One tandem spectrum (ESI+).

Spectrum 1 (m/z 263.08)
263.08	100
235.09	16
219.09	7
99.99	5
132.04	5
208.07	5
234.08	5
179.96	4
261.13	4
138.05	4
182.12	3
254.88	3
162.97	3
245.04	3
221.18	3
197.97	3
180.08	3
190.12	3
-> Ion formula probably C16H11N2O2+. tR 4.0 min.

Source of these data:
Acquired on: maXis
Method: LC-ESI-qToF MS/MS, maXis
Run type: blank
Data set: Cyanobacteria
Accession: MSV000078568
